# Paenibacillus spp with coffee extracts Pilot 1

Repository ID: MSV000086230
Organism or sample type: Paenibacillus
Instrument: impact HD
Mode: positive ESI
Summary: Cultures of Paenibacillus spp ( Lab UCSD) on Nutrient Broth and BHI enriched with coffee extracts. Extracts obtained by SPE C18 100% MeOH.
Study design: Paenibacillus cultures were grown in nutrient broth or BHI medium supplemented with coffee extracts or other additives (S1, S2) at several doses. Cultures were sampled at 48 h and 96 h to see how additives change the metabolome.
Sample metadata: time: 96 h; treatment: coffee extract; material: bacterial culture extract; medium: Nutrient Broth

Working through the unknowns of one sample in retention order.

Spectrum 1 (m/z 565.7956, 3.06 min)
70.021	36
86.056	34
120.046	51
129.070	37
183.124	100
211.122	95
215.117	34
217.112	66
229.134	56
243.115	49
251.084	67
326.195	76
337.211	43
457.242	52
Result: No formula scored well. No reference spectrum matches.

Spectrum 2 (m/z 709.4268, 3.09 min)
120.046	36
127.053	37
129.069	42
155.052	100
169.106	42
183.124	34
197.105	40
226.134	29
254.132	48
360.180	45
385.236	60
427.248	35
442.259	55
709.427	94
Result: Low-mass fragments fit 127.053 C10H7+. No formula scored well. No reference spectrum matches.

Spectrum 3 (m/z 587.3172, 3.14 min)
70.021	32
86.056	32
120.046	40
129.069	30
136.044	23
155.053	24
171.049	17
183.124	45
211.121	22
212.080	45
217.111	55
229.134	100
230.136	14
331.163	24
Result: No formula scored well. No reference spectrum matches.

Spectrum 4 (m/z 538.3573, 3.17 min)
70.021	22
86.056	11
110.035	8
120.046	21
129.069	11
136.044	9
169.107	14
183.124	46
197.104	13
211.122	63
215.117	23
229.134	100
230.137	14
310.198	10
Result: Low-mass fragments fit 110.035 C4H4N3O+. No formula scored well. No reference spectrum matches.

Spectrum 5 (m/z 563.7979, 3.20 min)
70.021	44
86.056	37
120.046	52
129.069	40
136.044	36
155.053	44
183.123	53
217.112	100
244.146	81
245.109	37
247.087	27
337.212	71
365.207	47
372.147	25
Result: No formula scored well. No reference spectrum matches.

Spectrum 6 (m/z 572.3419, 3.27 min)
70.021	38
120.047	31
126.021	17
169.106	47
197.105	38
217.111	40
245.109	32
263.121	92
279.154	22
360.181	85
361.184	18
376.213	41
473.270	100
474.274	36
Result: No formula scored well. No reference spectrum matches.

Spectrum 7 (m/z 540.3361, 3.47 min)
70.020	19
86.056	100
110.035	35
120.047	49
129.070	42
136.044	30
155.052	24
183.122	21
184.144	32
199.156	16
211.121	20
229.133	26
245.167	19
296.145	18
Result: No formula scored well. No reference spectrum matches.

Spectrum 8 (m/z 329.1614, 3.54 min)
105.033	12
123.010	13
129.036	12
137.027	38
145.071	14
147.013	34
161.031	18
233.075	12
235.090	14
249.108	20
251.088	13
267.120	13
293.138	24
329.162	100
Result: Losses from the precursor: 2 H2O to 293.138. No formula scored well. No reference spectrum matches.

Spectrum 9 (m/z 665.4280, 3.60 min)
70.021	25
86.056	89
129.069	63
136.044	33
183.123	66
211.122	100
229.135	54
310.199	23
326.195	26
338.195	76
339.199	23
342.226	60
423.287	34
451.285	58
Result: No formula scored well. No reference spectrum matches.

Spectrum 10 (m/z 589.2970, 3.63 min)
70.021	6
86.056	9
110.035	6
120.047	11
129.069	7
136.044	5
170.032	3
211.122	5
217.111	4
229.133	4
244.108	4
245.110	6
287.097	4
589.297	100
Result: No formula scored well. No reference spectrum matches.

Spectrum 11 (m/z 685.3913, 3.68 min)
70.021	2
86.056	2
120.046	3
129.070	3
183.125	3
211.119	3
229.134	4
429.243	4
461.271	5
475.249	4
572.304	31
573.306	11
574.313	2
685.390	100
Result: No formula scored well. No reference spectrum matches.

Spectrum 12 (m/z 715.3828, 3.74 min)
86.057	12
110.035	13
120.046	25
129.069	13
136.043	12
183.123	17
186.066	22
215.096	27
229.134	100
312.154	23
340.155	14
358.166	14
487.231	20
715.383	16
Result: Low-mass fragments fit 110.035 C4H4N3O+. No formula scored well. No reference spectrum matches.

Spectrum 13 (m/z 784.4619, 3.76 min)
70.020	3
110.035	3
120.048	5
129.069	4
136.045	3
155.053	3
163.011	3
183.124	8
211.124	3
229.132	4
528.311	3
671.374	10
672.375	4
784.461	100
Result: Low-mass fragments fit 110.035 C4H4N3O+. No formula scored well. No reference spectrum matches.

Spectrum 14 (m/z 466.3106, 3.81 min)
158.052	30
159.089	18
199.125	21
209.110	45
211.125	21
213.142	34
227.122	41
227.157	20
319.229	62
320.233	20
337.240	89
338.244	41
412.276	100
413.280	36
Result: Losses from the precursor: 3 H2O to 412.276. No formula scored well. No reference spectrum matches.

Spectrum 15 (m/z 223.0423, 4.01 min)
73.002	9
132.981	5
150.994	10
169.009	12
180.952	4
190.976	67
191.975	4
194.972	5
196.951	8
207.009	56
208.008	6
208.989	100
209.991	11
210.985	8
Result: Likely inorganic or metal-containing ion. A better scan would help confirm this. Estimated probability 0.67.

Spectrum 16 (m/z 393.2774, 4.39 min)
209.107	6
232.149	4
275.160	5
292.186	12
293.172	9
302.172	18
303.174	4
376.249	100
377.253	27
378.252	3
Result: Losses from the precursor: NH3 to 376.249. Candidate ion formulas, none certain: C22H37N2O4+ (score 0.27, explains 36%). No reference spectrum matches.

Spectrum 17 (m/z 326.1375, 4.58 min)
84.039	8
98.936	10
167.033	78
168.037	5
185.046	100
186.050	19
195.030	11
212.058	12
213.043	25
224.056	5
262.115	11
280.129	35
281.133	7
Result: Ion formula probably C19H20NO4+. A better scan would help confirm this.

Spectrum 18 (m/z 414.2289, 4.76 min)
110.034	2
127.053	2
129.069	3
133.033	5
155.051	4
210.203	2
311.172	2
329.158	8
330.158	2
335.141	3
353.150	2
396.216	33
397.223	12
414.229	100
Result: Losses from the precursor: H2O to 396.216. Low-mass fragments fit 110.034 C4H4N3O+. No formula scored well. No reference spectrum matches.

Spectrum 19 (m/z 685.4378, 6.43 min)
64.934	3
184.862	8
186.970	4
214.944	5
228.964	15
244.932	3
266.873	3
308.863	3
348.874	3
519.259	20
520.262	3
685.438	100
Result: The ion is C42H63NaO4P+. This ion alone may not settle the call.

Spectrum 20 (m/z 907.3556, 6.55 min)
119.051	1
124.052	1 [C7H8O2+•]
247.153	1 [C12H23O5+]
515.192	1 [C27H31O10+]
907.355	100 [precursor]
Result: Ion formula probably C42H60NaO20+. A better scan would help confirm this. Estimated probability 0.70.

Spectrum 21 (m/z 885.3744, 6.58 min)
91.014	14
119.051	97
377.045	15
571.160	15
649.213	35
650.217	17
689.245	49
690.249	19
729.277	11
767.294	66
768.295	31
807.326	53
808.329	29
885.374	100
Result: Ion formula probably C42H61O20+. This ion alone may not settle the call.

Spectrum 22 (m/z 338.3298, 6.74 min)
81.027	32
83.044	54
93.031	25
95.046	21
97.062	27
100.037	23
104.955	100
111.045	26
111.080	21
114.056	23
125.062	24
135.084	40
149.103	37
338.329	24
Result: No formula scored well. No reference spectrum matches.

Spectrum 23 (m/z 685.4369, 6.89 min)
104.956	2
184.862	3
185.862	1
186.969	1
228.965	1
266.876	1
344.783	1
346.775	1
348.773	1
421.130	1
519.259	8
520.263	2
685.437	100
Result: Ion formula probably C42H63NaO4P+. This ion alone may not settle the call.

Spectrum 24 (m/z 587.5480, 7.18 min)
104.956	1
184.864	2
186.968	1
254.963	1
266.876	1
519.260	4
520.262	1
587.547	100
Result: Likely inorganic or metal-containing ion. A better scan would help confirm this. Estimated probability 0.78.

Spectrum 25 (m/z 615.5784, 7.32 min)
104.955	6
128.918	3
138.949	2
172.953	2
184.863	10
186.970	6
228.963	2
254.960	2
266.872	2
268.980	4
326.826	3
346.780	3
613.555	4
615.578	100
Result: Likely inorganic or metal-containing ion. Estimated probability 0.65.

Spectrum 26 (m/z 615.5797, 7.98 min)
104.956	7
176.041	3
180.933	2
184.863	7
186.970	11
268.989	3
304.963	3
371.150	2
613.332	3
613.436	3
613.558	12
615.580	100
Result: Likely inorganic or metal-containing ion. Estimated probability 0.65.

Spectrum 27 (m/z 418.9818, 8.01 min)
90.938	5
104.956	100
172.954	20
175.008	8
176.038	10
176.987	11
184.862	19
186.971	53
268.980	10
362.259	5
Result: Likely inorganic or metal-containing ion. Estimated probability 0.80.

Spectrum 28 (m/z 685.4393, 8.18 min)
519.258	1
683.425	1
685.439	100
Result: Ion formula probably C42H63NaO4P+. This ion alone may not settle the call.

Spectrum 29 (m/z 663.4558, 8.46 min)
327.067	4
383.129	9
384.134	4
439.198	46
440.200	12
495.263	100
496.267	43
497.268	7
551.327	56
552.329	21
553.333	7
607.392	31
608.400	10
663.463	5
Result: Ion formula probably C42H64O4P+. This spectrum alone may not be enough to confirm it.
